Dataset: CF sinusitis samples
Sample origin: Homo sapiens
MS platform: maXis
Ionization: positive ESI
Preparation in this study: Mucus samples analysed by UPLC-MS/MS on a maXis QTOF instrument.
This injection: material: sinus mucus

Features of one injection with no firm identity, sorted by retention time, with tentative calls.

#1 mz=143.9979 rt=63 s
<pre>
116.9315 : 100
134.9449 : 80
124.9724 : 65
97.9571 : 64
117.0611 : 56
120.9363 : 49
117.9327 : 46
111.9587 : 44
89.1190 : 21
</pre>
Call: Reads as inorganic or metal-containing ion.

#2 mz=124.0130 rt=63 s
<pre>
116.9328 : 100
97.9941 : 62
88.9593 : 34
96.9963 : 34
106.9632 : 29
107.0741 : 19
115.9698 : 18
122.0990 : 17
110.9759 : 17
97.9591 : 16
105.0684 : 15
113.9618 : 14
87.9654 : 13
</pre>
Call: Reads as inorganic or metal-containing ion.

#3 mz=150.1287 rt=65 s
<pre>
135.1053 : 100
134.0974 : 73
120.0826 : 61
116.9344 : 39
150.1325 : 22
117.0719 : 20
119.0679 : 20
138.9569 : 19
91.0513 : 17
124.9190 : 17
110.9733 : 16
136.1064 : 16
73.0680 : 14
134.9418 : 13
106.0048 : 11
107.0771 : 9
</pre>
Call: Composition C10H16N+; not identified further. This scan alone may not settle the call. Some main peaks are unassigned, so the spectrum may be mixed.

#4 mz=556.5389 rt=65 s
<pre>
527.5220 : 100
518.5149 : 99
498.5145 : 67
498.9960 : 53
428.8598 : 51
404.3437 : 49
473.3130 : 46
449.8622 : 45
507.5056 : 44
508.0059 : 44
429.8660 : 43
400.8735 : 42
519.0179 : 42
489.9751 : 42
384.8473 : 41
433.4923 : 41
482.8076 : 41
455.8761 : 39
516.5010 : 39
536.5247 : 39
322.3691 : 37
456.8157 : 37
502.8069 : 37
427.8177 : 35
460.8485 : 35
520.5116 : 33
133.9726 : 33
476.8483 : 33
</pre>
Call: Reads as inorganic or metal-containing ion.

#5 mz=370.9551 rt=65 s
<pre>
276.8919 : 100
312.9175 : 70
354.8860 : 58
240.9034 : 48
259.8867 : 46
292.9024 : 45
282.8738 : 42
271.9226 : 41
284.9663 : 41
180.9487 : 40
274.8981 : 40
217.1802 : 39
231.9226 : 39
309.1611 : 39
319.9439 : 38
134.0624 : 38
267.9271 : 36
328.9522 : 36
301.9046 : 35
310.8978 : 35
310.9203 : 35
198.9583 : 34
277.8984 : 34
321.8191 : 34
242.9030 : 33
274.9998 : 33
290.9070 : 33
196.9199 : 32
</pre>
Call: Reads as inorganic or metal-containing ion.

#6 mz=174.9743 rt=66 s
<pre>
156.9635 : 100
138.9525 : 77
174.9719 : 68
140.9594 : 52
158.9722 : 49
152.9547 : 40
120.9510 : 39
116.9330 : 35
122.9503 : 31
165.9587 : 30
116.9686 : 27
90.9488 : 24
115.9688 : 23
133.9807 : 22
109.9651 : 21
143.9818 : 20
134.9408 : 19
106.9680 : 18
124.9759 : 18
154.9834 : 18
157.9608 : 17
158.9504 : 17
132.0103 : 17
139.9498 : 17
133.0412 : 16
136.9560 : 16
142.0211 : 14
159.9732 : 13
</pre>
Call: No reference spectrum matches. No confident formula. Precursor loses H2O to 156.9635, 2 H2O to 138.9525.

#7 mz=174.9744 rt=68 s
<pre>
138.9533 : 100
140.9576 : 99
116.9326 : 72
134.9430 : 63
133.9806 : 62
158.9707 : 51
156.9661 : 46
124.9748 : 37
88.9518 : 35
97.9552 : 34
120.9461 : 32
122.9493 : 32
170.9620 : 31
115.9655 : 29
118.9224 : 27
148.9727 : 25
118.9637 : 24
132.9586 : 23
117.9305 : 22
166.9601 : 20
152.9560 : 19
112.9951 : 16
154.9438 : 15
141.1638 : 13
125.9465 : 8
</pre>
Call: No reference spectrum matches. No confident formula. Precursor loses 2 H2O to 138.9533.

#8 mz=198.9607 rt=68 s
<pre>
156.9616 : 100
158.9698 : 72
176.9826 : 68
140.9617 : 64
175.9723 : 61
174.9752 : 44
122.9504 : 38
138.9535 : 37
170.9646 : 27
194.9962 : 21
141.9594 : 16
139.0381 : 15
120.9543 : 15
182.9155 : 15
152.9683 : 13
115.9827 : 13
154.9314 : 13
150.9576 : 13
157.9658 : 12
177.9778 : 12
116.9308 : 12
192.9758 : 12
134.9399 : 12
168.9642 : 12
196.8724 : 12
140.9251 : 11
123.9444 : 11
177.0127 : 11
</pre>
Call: Reads as inorganic or metal-containing ion.

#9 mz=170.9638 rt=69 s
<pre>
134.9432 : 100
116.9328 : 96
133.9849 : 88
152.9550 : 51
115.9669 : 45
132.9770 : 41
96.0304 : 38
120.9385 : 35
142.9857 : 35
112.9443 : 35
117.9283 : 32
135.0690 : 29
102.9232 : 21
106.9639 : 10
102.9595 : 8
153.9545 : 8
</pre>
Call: Reads as inorganic or metal-containing ion.

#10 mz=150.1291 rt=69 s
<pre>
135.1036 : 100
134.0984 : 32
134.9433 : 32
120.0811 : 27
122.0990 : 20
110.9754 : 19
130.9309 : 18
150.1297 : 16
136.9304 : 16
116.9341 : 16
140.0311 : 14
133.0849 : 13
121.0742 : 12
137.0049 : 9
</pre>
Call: Best ion formula, uncertain: C10H16N+. Some main peaks are unassigned, so the spectrum may be mixed.

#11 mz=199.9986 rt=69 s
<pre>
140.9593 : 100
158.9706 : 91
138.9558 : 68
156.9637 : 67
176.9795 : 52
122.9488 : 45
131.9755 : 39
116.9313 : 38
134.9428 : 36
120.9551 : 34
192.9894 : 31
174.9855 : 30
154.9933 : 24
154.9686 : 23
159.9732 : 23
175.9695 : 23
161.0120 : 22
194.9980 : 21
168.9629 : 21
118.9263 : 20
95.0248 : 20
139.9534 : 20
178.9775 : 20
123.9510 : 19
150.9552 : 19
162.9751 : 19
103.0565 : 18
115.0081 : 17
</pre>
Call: Reads as inorganic or metal-containing ion.

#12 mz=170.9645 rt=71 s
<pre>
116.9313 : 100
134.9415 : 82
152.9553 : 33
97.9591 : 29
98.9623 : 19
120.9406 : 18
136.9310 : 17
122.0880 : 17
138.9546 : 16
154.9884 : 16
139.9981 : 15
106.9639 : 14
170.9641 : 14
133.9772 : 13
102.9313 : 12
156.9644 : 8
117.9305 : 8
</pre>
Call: Reads as inorganic or metal-containing ion.

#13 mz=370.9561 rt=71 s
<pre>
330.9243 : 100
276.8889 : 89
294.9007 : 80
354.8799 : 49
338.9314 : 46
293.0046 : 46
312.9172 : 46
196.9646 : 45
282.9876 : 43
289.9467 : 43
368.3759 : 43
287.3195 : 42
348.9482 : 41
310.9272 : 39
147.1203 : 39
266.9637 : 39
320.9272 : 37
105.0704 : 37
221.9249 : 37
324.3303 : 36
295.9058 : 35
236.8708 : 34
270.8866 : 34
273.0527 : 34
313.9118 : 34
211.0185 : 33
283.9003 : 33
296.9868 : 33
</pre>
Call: Reads as inorganic or metal-containing ion.

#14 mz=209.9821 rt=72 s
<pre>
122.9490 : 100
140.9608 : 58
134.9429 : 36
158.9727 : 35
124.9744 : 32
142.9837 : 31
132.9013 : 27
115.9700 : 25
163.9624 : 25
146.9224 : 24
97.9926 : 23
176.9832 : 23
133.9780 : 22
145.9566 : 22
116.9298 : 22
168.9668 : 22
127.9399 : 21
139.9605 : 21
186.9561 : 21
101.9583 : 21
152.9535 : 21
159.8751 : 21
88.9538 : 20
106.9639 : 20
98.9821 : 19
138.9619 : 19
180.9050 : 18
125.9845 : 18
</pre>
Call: Reads as inorganic or metal-containing ion.

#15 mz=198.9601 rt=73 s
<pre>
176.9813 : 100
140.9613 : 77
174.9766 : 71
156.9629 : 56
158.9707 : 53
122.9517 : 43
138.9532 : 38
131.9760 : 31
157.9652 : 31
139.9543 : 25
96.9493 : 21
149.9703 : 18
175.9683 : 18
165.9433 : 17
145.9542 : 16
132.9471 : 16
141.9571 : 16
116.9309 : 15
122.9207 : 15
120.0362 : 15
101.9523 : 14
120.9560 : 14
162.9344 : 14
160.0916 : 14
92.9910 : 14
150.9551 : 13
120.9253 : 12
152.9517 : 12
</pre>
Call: Reads as inorganic or metal-containing ion.

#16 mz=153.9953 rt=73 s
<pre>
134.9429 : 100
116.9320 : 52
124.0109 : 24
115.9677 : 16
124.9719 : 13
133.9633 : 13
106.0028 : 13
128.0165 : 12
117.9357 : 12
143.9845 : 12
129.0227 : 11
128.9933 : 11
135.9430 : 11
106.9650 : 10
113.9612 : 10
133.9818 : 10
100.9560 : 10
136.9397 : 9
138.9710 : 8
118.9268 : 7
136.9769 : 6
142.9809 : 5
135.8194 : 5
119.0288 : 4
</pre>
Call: Reads as inorganic or metal-containing ion.

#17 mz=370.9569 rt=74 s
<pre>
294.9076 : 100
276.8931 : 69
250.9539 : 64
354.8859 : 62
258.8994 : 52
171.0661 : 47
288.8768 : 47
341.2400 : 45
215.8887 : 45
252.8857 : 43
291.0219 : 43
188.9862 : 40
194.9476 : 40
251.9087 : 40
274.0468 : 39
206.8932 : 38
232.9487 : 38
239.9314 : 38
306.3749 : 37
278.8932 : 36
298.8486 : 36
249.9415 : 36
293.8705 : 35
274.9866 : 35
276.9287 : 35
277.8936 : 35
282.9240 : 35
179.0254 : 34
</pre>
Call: Reads as inorganic or metal-containing ion.

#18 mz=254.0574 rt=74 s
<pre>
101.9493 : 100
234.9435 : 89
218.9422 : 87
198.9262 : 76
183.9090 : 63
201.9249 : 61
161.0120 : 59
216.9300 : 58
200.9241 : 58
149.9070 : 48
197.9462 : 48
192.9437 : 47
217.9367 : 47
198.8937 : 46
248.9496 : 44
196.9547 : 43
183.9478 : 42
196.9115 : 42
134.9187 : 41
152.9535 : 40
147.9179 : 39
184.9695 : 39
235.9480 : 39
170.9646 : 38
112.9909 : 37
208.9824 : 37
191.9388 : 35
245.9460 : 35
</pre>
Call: Reads as inorganic or metal-containing ion.

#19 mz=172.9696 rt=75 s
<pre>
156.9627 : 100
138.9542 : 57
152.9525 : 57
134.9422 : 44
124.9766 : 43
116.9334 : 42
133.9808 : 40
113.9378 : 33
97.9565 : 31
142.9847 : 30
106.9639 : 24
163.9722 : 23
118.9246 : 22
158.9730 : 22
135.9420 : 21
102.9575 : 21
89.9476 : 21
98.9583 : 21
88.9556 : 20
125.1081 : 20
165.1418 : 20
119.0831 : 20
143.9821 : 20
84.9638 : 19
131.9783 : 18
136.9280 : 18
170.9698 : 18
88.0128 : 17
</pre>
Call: Reads as inorganic or metal-containing ion.
